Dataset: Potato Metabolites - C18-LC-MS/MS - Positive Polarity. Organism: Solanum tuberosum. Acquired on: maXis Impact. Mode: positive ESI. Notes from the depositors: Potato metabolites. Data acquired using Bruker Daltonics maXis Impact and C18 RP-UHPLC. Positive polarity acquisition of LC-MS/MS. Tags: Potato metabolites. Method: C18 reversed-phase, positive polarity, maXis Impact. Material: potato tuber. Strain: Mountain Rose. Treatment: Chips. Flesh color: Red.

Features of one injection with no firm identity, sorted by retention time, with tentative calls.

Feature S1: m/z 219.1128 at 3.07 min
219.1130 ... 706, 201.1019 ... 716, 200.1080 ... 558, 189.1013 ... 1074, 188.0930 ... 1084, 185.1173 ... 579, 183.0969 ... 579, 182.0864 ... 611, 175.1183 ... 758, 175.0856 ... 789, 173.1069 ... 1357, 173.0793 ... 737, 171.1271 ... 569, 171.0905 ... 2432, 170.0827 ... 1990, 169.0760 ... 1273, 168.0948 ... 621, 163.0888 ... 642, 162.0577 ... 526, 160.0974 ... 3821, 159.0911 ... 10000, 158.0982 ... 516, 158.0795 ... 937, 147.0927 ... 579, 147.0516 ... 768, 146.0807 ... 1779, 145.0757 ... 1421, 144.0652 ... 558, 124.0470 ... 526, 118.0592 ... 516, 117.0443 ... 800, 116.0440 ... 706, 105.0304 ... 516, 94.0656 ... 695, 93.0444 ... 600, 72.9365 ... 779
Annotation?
Ion C12H15N2O2+, likely [M+H]+ of C12H14N2O2; structure open. (p = 0.82).
Annotated peaks: m/z 93.0444 C5H5N2+ | m/z 94.0656 C6H8N+ | m/z 117.0443 C7H5N2+ | m/z 145.0757 C9H9N2+ | m/z 159.0911 C10H11N2+ | m/z 169.0760 C11H9N2+ | m/z 170.0827 C11H10N2+• | m/z 171.0905 C11H11N2+ | m/z 173.1069 C11H13N2+ | m/z 175.0856 C10H11N2O+ | m/z 188.0930 C11H12N2O+• | m/z 189.1013 C11H13N2O+ | m/z 201.1019 C12H13N2O+ | m/z 219.1130 C12H15N2O2+ (precursor)

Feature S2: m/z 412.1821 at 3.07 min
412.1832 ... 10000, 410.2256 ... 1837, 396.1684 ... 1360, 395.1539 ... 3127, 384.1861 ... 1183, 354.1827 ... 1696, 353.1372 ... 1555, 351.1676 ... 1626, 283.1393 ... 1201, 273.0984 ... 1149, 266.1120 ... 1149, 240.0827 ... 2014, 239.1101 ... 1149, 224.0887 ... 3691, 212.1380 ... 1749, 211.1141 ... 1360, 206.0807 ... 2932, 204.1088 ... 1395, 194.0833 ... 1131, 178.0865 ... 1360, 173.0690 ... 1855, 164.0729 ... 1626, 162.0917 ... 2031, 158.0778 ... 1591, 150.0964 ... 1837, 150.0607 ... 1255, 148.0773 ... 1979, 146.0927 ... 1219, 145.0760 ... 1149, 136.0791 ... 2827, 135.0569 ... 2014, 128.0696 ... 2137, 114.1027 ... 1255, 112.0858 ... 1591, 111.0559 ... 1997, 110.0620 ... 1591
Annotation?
Best ion formula, uncertain: C17H26N5O7+. This ion alone may not settle the call. (p = 0.84).
Annotated peaks: m/z 111.0559 C5H7N2O+ | m/z 112.0858 C5H10N3+ | m/z 114.1027 C5H12N3+ | m/z 128.0696 C6H10NO2+ | m/z 145.0760 C9H9N2+ | m/z 146.0927 C5H12N3O2+ | m/z 162.0917 C10H12NO+ | m/z 178.0865 C10H12NO2+ | m/z 194.0833 C13H10N2+• | m/z 204.1088 C6H14N5O3+ | m/z 206.0807 C11H12NO3+ | m/z 212.1380 C10H18N3O2+ | m/z 240.0827 C6H14N3O7+ | m/z 266.1120 C12H16N3O4+ | m/z 273.0984 C12H17O7+ | m/z 283.1393 C12H19N4O4+ | m/z 351.1676 C16H23N4O5+ | m/z 384.1861 C16H26N5O6+ | m/z 395.1539 C17H23N4O7+ | m/z 412.1832 C17H26N5O7+ (precursor)

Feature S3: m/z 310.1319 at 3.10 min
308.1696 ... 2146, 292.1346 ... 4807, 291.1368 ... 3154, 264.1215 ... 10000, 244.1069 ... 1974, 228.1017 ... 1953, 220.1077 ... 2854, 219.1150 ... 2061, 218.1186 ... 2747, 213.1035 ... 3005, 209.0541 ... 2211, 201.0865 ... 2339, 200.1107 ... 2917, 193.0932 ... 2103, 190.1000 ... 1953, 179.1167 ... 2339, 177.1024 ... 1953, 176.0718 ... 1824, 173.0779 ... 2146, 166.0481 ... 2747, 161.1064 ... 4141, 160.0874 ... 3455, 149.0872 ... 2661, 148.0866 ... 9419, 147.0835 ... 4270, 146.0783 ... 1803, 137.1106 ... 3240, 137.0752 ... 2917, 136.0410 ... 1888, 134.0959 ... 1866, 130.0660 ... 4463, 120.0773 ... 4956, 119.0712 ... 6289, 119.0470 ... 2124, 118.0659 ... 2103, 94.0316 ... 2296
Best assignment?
By mass alone: 134.0959 C9H12N+, 130.0660 C9H8N+, 118.0659 C8H8N+. Often a marker: 130.0660 (indole methylene); isomers are possible.

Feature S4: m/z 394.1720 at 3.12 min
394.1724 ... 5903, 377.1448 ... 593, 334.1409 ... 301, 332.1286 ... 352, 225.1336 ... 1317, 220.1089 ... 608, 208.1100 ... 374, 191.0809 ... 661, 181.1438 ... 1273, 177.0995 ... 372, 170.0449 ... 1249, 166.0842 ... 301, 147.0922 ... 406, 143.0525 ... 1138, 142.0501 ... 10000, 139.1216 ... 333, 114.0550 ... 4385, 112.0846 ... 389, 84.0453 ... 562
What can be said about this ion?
Ion C17H24N5O6+, likely [M+H]+ of C17H23N5O6; structure open. Class: Carboxylic acids and derivatives. (p = 0.75).
Annotated peaks: m/z 84.0453 C4H6NO+ | m/z 114.0550 C5H8NO2+ | m/z 142.0501 C6H8NO3+ | m/z 181.1438 C9H17N4+ | m/z 191.0809 C10H11N2O2+ | m/z 220.1089 C11H14N3O2+ | m/z 377.1448 C17H21N4O6+ | m/z 394.1724 C17H24N5O6+ (precursor)

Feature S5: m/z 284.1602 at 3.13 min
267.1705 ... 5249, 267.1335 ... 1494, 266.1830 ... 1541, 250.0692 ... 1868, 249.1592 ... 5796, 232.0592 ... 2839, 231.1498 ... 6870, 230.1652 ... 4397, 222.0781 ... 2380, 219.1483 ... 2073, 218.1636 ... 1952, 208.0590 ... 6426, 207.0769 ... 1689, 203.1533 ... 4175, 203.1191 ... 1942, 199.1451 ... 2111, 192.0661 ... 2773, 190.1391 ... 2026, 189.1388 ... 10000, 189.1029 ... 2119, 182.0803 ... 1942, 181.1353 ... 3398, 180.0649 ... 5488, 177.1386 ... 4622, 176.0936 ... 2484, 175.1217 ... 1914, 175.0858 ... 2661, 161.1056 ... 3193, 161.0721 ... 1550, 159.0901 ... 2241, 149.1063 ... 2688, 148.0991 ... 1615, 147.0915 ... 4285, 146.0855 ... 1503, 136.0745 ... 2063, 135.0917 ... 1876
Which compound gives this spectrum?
Best ion formula, uncertain: C13H22N3O4+. This scan alone may not settle the call. (p = 0.89).
Annotated peaks: m/z 136.0745 C8H10NO+ | m/z 148.0991 C9H12N2+• | m/z 149.1063 C9H13N2+ | m/z 175.0858 C10H11N2O+ | m/z 175.1217 C11H15N2+ | m/z 176.0936 C10H12N2O+• | m/z 177.1386 C11H17N2+ | m/z 180.0649 C9H10NO3+ | m/z 182.0803 C9H12NO3+ | m/z 189.1029 C11H13N2O+ | m/z 189.1388 C12H17N2+ | m/z 192.0661 C10H10NO3+ | m/z 199.1451 C10H19N2O2+ | m/z 203.1191 C12H15N2O+ | m/z 207.0769 C10H11N2O3+ | m/z 267.1335 C13H19N2O4+

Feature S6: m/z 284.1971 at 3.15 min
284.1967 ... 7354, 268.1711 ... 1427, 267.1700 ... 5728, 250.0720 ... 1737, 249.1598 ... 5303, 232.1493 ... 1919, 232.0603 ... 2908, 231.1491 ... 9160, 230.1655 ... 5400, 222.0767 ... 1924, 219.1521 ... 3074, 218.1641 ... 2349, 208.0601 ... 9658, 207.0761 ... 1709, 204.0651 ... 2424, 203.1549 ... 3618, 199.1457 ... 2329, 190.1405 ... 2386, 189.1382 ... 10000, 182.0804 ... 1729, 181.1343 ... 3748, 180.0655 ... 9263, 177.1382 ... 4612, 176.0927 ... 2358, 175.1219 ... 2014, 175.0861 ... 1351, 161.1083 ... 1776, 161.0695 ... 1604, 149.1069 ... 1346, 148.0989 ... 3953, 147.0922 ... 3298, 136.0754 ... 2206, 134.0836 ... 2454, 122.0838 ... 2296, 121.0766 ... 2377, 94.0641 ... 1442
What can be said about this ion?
Best ion formula, uncertain: C14H26N3O3+. (p = 0.56).
Annotated peaks: m/z 94.0641 C6H8N+ | m/z 121.0766 C7H9N2+ | m/z 122.0838 C7H10N2+• | m/z 134.0836 C8H10N2+• | m/z 136.0754 C8H10NO+ | m/z 148.0989 C9H12N2+• | m/z 149.1069 C9H13N2+ | m/z 175.1219 C11H15N2+ | m/z 177.1382 C11H17N2+ | m/z 181.1343 C10H17N2O+ | m/z 182.0804 C9H12NO3+ | m/z 189.1382 C12H17N2+ | m/z 203.1549 C13H19N2+ | m/z 218.1641 C13H20N3+ | m/z 230.1655 C14H20N3+ | m/z 231.1491 C14H19N2O+ | m/z 249.1598 C14H21N2O2+ | m/z 267.1700 C14H23N2O3+ | m/z 284.1967 C14H26N3O3+ (precursor)

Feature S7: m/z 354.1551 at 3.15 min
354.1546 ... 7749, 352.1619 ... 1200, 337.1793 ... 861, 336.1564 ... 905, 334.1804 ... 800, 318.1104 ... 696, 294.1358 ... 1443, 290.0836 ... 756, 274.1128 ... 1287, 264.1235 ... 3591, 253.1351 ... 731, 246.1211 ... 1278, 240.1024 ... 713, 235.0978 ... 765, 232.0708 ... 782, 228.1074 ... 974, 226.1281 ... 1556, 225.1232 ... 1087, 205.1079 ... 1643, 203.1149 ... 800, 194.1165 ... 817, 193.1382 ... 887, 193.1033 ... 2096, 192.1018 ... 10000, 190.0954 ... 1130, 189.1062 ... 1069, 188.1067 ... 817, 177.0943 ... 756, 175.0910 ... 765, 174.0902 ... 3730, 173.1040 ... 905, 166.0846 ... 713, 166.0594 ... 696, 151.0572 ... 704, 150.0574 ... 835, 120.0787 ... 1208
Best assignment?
Best ion formula, uncertain: C17H24NO7+. (p = 0.54).
Annotated peaks: m/z 174.0902 C11H12NO+ | m/z 188.1067 C12H14NO+ | m/z 192.1018 C11H14NO2+ | m/z 194.1165 C11H16NO2+ | m/z 205.1079 C9H17O5+ | m/z 228.1074 C7H18NO7+ | m/z 235.0978 C13H15O4+ | m/z 240.1024 C15H14NO2+ | m/z 264.1235 C14H18NO4+ | m/z 354.1546 C17H24NO7+ (precursor)

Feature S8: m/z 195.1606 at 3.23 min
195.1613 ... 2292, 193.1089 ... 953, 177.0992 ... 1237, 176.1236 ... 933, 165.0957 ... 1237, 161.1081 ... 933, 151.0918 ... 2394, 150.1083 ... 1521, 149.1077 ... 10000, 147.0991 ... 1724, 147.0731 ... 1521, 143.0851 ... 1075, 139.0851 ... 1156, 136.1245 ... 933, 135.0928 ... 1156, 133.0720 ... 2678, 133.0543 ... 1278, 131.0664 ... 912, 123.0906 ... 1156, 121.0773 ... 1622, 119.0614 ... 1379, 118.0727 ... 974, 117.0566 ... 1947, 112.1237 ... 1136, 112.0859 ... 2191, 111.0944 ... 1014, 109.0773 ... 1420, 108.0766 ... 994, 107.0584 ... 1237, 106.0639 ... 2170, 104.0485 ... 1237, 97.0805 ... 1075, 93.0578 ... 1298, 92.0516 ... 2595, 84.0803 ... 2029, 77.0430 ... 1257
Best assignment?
By mass alone: 84.0803 C5H10N+. Often a marker: 84.0803 (lysine or pipecolate immonium); isomers are possible.

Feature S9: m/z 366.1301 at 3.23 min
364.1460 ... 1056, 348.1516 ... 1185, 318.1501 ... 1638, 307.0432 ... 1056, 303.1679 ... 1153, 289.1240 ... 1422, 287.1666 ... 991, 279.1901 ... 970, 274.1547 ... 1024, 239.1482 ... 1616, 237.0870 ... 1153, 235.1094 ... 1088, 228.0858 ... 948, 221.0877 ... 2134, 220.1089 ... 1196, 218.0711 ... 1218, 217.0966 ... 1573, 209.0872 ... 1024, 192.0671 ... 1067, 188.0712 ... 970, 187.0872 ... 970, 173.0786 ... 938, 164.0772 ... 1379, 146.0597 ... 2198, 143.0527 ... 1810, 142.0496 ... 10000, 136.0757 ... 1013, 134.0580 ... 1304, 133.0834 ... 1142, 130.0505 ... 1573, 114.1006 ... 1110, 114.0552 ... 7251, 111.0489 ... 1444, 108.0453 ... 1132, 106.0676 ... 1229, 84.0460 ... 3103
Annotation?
Mass differences fit C5H7NO3 to 237.0870. By mass alone: 142.0496 C6H8NO3+, 130.0505 C5H8NO3+, 114.0552 C5H8NO2+, 108.0453 C6H6NO+.

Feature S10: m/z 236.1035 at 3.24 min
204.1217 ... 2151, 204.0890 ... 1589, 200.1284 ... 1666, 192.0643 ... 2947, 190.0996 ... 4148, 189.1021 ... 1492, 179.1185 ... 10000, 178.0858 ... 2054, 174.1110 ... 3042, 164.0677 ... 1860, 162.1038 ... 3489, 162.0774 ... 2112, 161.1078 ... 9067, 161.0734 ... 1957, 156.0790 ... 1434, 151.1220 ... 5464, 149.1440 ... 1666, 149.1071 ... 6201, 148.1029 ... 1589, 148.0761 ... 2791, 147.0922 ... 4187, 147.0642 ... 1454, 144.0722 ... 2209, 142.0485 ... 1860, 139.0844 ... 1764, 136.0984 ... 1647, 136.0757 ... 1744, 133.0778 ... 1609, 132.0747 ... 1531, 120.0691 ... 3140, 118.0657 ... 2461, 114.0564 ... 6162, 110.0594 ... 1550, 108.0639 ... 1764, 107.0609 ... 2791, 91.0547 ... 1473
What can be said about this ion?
Best ion formula, uncertain: C11H14N3O3+. This scan alone may not settle the call.

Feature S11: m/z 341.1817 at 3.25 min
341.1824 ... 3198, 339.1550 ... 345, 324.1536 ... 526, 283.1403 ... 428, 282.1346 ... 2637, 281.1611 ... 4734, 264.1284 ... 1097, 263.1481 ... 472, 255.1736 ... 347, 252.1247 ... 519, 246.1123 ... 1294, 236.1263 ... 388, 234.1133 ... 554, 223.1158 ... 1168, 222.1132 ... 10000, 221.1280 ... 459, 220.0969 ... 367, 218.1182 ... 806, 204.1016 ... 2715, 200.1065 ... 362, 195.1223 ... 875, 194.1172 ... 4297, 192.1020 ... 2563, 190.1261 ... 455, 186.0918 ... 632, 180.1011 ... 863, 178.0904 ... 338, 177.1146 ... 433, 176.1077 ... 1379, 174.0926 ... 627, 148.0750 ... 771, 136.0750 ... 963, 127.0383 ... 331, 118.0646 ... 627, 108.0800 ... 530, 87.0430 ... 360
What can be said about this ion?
Mass differences fit C2H4O2 to 281.1611. Candidate ion formulas, none certain: C15H25N4O5+ (93% of fragment height). The first would be C15H24N4O5 as [M+H]+. Assuming C15H25N4O5+: fragment formulas: 324.1536 C15H22N3O5+, 282.1346 C14H20NO5+, 281.1611 C13H21N4O3+, 252.1247 C13H18NO4+, 246.1123 C14H16NO3+, 234.1133 C13H16NO3+, 222.1132 C12H16NO3+, 221.1280 C12H17N2O2+, 218.1182 C13H16NO2+, 204.1016 C12H14NO2+, 194.1172 C11H16NO2+, 192.1020 C11H14NO2+, 186.0918 C12H12NO+, 180.1011 C10H14NO2+, 176.1077 C11H14NO+, 148.0750 C9H10NO+, 136.0750 C8H10NO+, 118.0646 C8H8N+, 108.0800 C7H10N+.

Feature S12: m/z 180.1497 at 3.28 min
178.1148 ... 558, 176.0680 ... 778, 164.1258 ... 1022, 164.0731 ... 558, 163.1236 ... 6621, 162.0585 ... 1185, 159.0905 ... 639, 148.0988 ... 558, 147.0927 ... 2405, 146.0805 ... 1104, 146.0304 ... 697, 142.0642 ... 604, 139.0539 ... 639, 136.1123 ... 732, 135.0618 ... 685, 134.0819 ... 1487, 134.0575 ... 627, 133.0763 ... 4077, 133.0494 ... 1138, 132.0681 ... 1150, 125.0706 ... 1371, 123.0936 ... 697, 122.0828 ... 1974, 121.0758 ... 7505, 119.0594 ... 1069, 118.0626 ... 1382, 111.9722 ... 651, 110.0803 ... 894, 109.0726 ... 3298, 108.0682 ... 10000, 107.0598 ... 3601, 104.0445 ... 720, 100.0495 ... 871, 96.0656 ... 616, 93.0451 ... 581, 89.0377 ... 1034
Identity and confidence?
Ion C10H18N3+, likely [M+H]+ of C10H17N3; structure open. (p = 0.83).
Annotated peaks: m/z 89.0377 C7H5+ | m/z 93.0451 C5H5N2+ | m/z 107.0598 C6H7N2+ | m/z 108.0682 C6H8N2+• | m/z 121.0758 C7H9N2+ | m/z 122.0828 C7H10N2+• | m/z 136.1123 C9H14N+ | m/z 163.1236 C10H15N2+

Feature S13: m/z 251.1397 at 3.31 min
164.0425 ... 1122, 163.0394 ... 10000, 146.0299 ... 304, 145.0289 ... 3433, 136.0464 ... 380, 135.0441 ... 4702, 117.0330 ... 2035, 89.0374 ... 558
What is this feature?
[M+H]+ of C13H18N2O3, probably Caffeoyl putrescin, NCCCCNC(=O)C=Cc1ccc(O)c(O)c1. Class: Cinnamic acids and derivatives. (p = 0.88).
Annotated peaks: m/z 89.0374 C7H5+ | m/z 117.0330 C8H5O+ | m/z 135.0441 C8H7O2+ | m/z 163.0394 C9H7O3+ caffeoyl acylium
Structure candidates for C13H18N2O3 [M+H]+, most likely first: Caffeoyl putrescin, NCCCCNC(=O)C=Cc1ccc(O)c(O)c1 0.88 | something else 0.12

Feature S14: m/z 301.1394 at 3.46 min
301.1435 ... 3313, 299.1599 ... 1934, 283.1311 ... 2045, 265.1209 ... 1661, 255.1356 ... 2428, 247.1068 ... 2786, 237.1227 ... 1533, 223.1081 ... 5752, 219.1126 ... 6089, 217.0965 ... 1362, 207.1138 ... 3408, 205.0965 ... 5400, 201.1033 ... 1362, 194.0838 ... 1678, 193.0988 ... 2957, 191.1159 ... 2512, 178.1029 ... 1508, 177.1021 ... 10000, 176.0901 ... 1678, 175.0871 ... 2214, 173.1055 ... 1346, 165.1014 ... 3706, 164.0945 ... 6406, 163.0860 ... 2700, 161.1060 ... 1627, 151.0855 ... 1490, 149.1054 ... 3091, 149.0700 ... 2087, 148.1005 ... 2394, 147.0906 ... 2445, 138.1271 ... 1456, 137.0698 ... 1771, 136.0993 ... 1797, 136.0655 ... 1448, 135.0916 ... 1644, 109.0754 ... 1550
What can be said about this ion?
Composition C13H21N2O6+; not identified further. This scan alone may not settle the call. (p = 0.93).
Annotated peaks: m/z 109.0754 C6H9N2+ | m/z 136.0993 C8H12N2+• | m/z 137.0698 C7H9N2O+ | m/z 138.1271 C9H16N+ | m/z 148.1005 C9H12N2+• | m/z 149.0700 C8H9N2O+ | m/z 151.0855 C8H11N2O+ | m/z 161.1060 C10H13N2+ | m/z 163.0860 C9H11N2O+ | m/z 164.0945 C9H12N2O+• | m/z 165.1014 C9H13N2O+ | m/z 175.0871 C10H11N2O+ | m/z 177.1021 C10H13N2O+ | m/z 201.1033 C12H13N2O+ | m/z 205.0965 C11H13N2O2+ | m/z 207.1138 C11H15N2O2+ | m/z 217.0965 C12H13N2O2+ | m/z 219.1126 C12H15N2O2+ | m/z 223.1081 C11H15N2O3+ | m/z 237.1227 C12H17N2O3+ | m/z 247.1068 C13H15N2O3+ | m/z 255.1356 C12H19N2O4+

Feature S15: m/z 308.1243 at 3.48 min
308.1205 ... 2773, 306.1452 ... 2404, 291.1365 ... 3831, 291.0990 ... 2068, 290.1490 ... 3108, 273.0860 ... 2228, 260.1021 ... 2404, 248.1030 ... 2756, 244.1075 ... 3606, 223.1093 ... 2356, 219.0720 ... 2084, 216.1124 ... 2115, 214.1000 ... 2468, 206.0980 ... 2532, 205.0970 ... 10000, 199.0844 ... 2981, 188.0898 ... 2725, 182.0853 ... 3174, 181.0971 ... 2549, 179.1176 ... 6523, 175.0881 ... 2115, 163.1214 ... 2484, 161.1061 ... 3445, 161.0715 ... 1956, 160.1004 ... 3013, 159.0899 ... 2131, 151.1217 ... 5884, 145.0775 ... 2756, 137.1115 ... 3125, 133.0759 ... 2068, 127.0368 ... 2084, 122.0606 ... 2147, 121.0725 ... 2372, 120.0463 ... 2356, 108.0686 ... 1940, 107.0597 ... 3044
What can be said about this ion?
Best ion formula, uncertain: C14H18N3O5+. (p = 0.57).
Annotated peaks: m/z 107.0597 C6H7N2+ | m/z 108.0686 C6H8N2+• | m/z 122.0606 C7H8NO+ | m/z 127.0368 C4H5N3O2+• | m/z 133.0759 C8H9N2+ | m/z 151.1217 C9H15N2+ | m/z 160.1004 C10H12N2+• | m/z 161.0715 C9H9N2O+ | m/z 161.1061 C10H13N2+ | m/z 179.1176 C10H15N2O+ | m/z 181.0971 C9H13N2O2+ | m/z 199.0844 C9H13NO4+• | m/z 205.0970 C11H13N2O2+ | m/z 216.1124 C12H14N3O+ | m/z 223.1093 C11H15N2O3+ | m/z 244.1075 C13H14N3O2+ | m/z 248.1030 C12H14N3O3+ | m/z 260.1021 C13H14N3O3+ | m/z 273.0860 C14H13N2O4+ | m/z 291.0990 C14H15N2O5+ | m/z 308.1205 C14H18N3O5+ (precursor)

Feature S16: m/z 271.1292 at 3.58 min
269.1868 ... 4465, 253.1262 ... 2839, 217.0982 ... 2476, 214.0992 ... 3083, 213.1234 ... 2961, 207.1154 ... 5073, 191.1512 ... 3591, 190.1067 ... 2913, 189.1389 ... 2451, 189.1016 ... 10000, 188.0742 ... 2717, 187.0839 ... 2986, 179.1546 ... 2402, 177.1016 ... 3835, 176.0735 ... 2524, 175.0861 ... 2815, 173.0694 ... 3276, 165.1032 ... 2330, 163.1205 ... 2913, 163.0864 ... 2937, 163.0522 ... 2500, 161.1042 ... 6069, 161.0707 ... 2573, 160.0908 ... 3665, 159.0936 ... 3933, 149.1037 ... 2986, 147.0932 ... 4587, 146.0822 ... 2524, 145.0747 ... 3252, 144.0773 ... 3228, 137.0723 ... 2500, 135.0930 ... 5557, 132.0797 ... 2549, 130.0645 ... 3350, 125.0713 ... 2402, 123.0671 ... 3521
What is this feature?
Ion C12H19N2O5+, likely [M+H]+ of C12H18N2O5; structure open. This scan alone may not settle the call. (p = 0.86).
Annotated peaks: m/z 123.0671 C7H9NO+• | m/z 125.0713 C6H9N2O+ | m/z 130.0645 C9H8N+ | m/z 132.0797 C9H10N+ | m/z 145.0747 C9H9N2+ | m/z 146.0822 C6H12NO3+ | m/z 161.0707 C9H9N2O+ | m/z 163.0864 C9H11N2O+ | m/z 165.1032 C9H13N2O+ | m/z 175.0861 C10H11N2O+ | m/z 177.1016 C10H13N2O+ | m/z 189.1016 C11H13N2O+ | m/z 213.1234 C10H17N2O3+ | m/z 217.0982 C12H13N2O2+
